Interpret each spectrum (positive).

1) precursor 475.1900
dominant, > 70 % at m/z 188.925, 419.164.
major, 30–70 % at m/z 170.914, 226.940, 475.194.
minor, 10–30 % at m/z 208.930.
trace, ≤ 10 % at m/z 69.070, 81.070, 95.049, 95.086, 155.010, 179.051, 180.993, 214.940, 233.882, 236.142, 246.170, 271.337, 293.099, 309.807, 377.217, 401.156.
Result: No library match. Formula: undetermined. By mass alone: 95.086 C7H11+, 95.049 C6H7O+, 81.070 C6H9+, 69.070 C5H9+. Retention 393 s.

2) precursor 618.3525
dominant, > 70 % at m/z 104.107 [C5H14NO+].
minor, 10–30 % at m/z 86.097 [C5H12N+], 146.982 [C2H5NaO4P+], 559.280 [C29H45NaO7P+ (loss of C3H9N)].
Result: Probably LPC 24:6, C32H54NO7P, as [M+Na]+. Confidence 0.81. Retention 388 s.

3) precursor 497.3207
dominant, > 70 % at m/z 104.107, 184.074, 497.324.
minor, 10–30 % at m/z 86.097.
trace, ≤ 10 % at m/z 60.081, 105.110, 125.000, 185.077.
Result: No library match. Formula: undetermined. By mass alone: 104.107 C5H14NO+, 86.097 C5H12N+. Retention 395 s.

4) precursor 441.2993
dominant, > 70 % at m/z 81.070 [C6H9+].
major, 30–70 % at m/z 69.070 [C5H9+], 95.086 [C7H11+], 199.060, 237.112 [C13H17O4+], 249.113 [C14H17O4+ (loss of C14H24)], 441.300 [precursor].
minor, 10–30 % at m/z 93.070 [C7H9+], 107.086 [C8H11+], 109.101 [C8H13+], 121.101 [C9H13+], 123.117 [C9H15+], 181.050 [C9H9O4+], 195.066 [C10H11O4+], 223.097 [C12H15O4+], 266.285, 268.291, 305.174 [C18H25O4+ (loss of C10H16)], 317.175 [C19H25O4+ (loss of C9H16)], 422.293.
trace, ≤ 10 % at m/z 267.289, 286.301.
Result: C28H41O4+; most likely C28H40O4 as [M+H]+. No structure assigned. A better scan would help confirm this. Confidence 0.80. Retention 387 s.
Possible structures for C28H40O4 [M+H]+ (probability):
- CC(C)=CCCC(C)=CCC1(CC=C(C)C)C(=O)C(CC=C(C)C)=C(O)C(C(=O)O)=C1C: 0.04
- CC(=O)C1=C(O)C2(CC=C(C)C)CC(CC=C(C)C)C(C)(C)C(CC=C(C)C)(C1=O)C2=O: 0.03
- CC(C)=CCC(=O)C1=C(O)C2(C)CC(CC=C(C)C)C(C)(C)C(CC=C(C)C)(C1=O)C2=O: 0.03
- CC(=O)c1c(O)cc(OCC=C(C)CCC=C(C)C)c(CC=C(C)CCC=C(C)C)c1O: 0.03
- other: 0.87

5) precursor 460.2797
dominant, > 70 % at m/z 417.238 [C19H39NaO6P+ (loss of C2H5N)].
major, 30–70 % at m/z 176.993 [C3H7NaO5P+].
minor, 10–30 % at m/z 460.281 [precursor].
trace, ≤ 10 % at m/z 120.966, 145.998 [C2H6NNaO3P+], 195.003 [C3H9NaO6P+], 399.227 [C19H37NaO5P+ (loss of C2H7NO)], 418.241.
Result: Tentatively the lipid LPE O-16:1 (C21H44NO6P, [M+Na]+). Confidence 0.54. Retention 382 s.

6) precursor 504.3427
dominant, > 70 % at m/z 104.107 [C5H14NO+].
major, 30–70 % at m/z 86.097 [C5H12N+], 445.269 [C21H43NaO6P+ (loss of C3H9N)], 504.345 [precursor].
minor, 10–30 % at m/z 105.110, 125.000, 163.016, 444.258.
trace, ≤ 10 % at m/z 71.073, 146.982 [C2H5NaO4P+], 184.073, 446.274.
Result: Probably LPC O-16:0, C24H52NO6P, as [M+Na]+. Another ion of the same compound would help confirm this. Confidence 0.78. Retention 383 s.

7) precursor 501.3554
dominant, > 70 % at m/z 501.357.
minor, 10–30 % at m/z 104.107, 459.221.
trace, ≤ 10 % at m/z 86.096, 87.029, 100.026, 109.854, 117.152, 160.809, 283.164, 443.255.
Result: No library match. Formula: undetermined. By mass alone: 104.107 C5H14NO+, 86.096 C5H12N+. Retention 396 s.

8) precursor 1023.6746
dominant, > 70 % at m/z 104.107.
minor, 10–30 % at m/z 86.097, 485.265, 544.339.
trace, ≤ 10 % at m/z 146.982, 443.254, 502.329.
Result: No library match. Formula: undetermined. By mass alone: 104.107 C5H14NO+, 86.097 C5H12N+. Retention 385 s.

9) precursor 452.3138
dominant, > 70 % at m/z 280.300 [C19H38N+ (loss of C3H9O6P)].
major, 30–70 % at m/z 298.310 [C19H40NO+ (loss of C3H7O5P)].
minor, 10–30 % at m/z 281.304, 434.302, 452.317 [precursor].
trace, ≤ 10 % at m/z 84.081 [C5H10N+], 298.279.
Result: Tentatively the lipid LPE O-17:1 (C22H46NO6P, [M+H]+). Confidence 0.63. Retention 395 s.

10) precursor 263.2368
dominant, > 70 % at m/z 263.237 [precursor].
major, 30–70 % at m/z 81.070 [C6H9+ (loss of C12H22O)], 95.086 [C7H11+ (loss of C11H20O)], 109.101 [C8H13+ (loss of C10H18O)], 245.227 [C18H29+ (loss of H2O)].
minor, 10–30 % at m/z 67.055 [C5H7+ (loss of C13H24O)], 69.070 [C5H9+ (loss of C13H22O)], 83.086 [C6H11+ (loss of C12H20O)], 93.070 [C7H9+ (loss of C11H22O)], 107.086 [C8H11+ (loss of C10H20O)], 119.086 [C9H11+ (loss of C9H20O)], 121.101 [C9H13+ (loss of C9H18O)], 123.117 [C9H15+ (loss of C9H16O)], 133.101 [C10H13+ (loss of C8H18O)], 135.117 [C10H15+ (loss of C8H16O)], 147.117 [C11H15+ (loss of C7H16O)], 149.133 [C11H17+ (loss of C7H14O)], 161.133 [C12H17+ (loss of C6H14O)], 163.148 [C12H19+ (loss of C6H12O)].
trace, ≤ 10 % at m/z 57.070 [C4H9+], 79.054 [C6H7+ (loss of C12H24O)], 175.148 [C13H19+ (loss of C5H12O)].
Result: Ion formula C18H31O+; adduct and structure open. Class: Fatty Acyls. Confidence 1.00. Retention 386 s.

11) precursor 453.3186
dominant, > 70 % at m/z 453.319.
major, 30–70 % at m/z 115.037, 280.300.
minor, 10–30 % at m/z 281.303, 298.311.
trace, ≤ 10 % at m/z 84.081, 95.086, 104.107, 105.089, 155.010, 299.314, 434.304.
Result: Ion formula probably C22H47NO6P+. The selected precursor is its M+1 isotope peak. Confidence 0.72. Retention 394 s.

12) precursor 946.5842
dominant, > 70 % at m/z 266.284 [C18H36N+].
major, 30–70 % at m/z 284.295 [C18H38NO+], 438.299.
minor, 10–30 % at m/z 84.081 [C5H10N+], 86.097 [C5H12N+], 420.288.
trace, ≤ 10 % at m/z 70.066 [C4H8N+], 72.081 [C4H10N+], 104.107 [C5H14NO+], 120.081 [C8H10N+], 129.102 [C6H13N2O+], 136.076 [C8H10NO+], 155.011, 267.289, 825.644.
Result: Ion formula probably C42H91N3NaO14P2+. Another ion of the same compound would help confirm this. Confidence 0.55. Retention 383 s.

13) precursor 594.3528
dominant, > 70 % at m/z 104.107 [C5H14NO+].
minor, 10–30 % at m/z 86.097 [C5H12N+], 146.982 [C2H5NaO4P+], 535.280 [C27H45NaO7P+ (loss of C3H9N)].
Result: Tentatively the lipid LPC 22:4 (C30H54NO7P, [M+Na]+). Confidence 0.62. Retention 390 s.

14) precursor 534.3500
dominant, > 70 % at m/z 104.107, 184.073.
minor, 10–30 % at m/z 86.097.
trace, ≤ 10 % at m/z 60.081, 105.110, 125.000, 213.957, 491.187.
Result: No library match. Formula: undetermined. By mass alone: 104.107 C5H14NO+, 86.097 C5H12N+, 60.081 C3H10N+. Retention 381 s.

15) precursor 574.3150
dominant, > 70 % at m/z 104.107 [C5H14NO+], 184.074 [C5H15NO4P+].
minor, 10–30 % at m/z 86.097 [C5H12N+], 88.039 [C3H6NO2+], 105.110, 106.050 [C3H8NO3+], 185.077, 389.305 [C25H41O3+ (loss of C3H8NO6P)].
trace, ≤ 10 % at m/z 60.045 [C2H6NO+], 60.081 [C3H10N+], 67.055 [C5H7+], 81.070 [C6H9+], 87.100, 93.070 [C7H9+], 95.086 [C7H11+], 98.984 [H4O4P+], 105.070 [C8H9+], 107.086 [C8H11+], 125.000 [C2H6O4P+], 131.086 [C10H11+], 155.010 [C3H8O5P+], 315.269 [C22H35O+].
Result: Probably LPS 22:4, C28H48NO9P, as [M+H]+. Confidence 0.72. Retention 391 s.

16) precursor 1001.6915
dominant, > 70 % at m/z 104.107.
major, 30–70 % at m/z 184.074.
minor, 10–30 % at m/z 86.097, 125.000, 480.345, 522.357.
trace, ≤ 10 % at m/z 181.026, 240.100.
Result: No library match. Formula: undetermined. By mass alone: 104.107 C5H14NO+, 86.097 C5H12N+. Retention 386 s.

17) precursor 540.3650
dominant, > 70 % at m/z 104.107 [C5H14NO+].
major, 30–70 % at m/z 184.074 [C5H15NO4P+].
minor, 10–30 % at m/z 86.097 [C5H12N+], 540.370 [precursor].
trace, ≤ 10 % at m/z 60.081 [C3H10N+], 125.000 [C2H6O4P+].
Result: C26H55NO8P+; most likely C26H54NO8P as [M+H]+. No structure assigned. Class: Glycerophospholipids. Confidence 0.94. Retention 382 s.

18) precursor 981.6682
dominant, > 70 % at m/z 104.107 [C5H14NO+].
major, 30–70 % at m/z 443.254.
minor, 10–30 % at m/z 86.097 [C5H12N+], 502.327 [C24H50NNaO6P+].
Result: Ion formula probably C48H100N2NaO12P2+. Another ion of the same compound would help confirm this. Confidence 0.56. Retention 387 s.

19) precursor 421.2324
dominant, > 70 % at m/z 421.233 [precursor].
major, 30–70 % at m/z 146.982 [C2H5NaO4P+], 321.144 [C12H27NaO6P+ (loss of C6H12O)].
minor, 10–30 % at m/z 98.984, 155.011, 221.055 [C6H15NaO5P+].
trace, ≤ 10 % at m/z 81.070 [C6H9+], 86.097, 95.085 [C7H11+], 97.101 [C7H13+], 104.107, 141.089 [C6H14NaO2+], 173.021, 184.073, 203.044 [C6H13NaO4P+], 351.186.
Result: Likely Tri(butoxyethyl)phosphate, CCCCOCCOP(=O)(OCCOCCCC)OCCOCCCC (C18H39O7P, [M+Na]+). Class: Organic phosphoric acids and derivatives. Confidence 0.82. Retention 392 s.
Possible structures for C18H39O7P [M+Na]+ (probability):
- Tri(butoxyethyl)phosphate, CCCCOCCOP(=O)(OCCOCCCC)OCCOCCCC: 0.82
- tris[2-(2-methylpropoxy)ethyl] phosphate, CC(C)COCCOP(=O)(OCCOCC(C)C)OCCOCC(C)C: 0.03
- other: 0.15

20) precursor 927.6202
dominant, > 70 % at m/z 292.300 [C20H38N+], 310.310 [C20H40NO+], 464.314 [C23H47NO6P+].
major, 30–70 % at m/z 446.304 [C23H45NO5P+].
trace, ≤ 10 % at m/z 70.065 [C4H8N+], 81.070 [C6H9+], 83.086 [C6H11+], 84.081 [C5H10N+], 86.097 [C5H12N+], 95.086 [C7H11+], 97.101 [C7H13+], 98.984 [H4O4P+], 142.027 [C2H9NO4P+], 155.011 [C3H8O5P+], 173.021 [C3H10O6P+], 293.303, 311.313, 390.277 [C20H41NO4P+], 465.316.
Result: Ion formula probably C46H93N2O12P2+. Confidence 0.53. Retention 391 s.

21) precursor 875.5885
dominant, > 70 % at m/z 266.284 [C18H36N+], 438.298 [C21H45NO6P+].
major, 30–70 % at m/z 284.295 [C18H38NO+].
minor, 10–30 % at m/z 155.010 [C3H8O5P+], 420.288 [C21H43NO5P+].
trace, ≤ 10 % at m/z 84.081 [C5H10N+], 267.288, 285.299, 364.260 [C18H39NO4P+], 439.300.
Result: Ion formula probably C42H89N2O12P2+. Confidence 0.58. Retention 382 s.

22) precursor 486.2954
dominant, > 70 % at m/z 443.254 [C21H41NaO6P+ (loss of C2H5N)].
major, 30–70 % at m/z 176.992 [C3H7NaO5P+], 313.274 [C19H37O3+ (loss of C4H9NNaO3P)].
trace, ≤ 10 % at m/z 57.070 [C4H9+], 120.966, 155.011, 195.003 [C3H9NaO6P+], 314.277, 425.242 [C21H39NaO5P+ (loss of C2H7NO)], 444.258, 486.296 [precursor].
Result: Probably LPE O-18:2, C23H46NO6P, as [M+Na]+. Confidence 0.84. Retention 396 s.

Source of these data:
Sample origin: Mus musculus
Acquired on: Q Exactive
Study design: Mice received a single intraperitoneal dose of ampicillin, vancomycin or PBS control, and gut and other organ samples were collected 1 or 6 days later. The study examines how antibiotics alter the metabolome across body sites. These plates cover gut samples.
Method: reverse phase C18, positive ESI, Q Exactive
Material: colon
Extract: methanol-water (1:1)
Data set: ABX 3D Mouse Plates 1-16
Tags: 3DMouse
Accession: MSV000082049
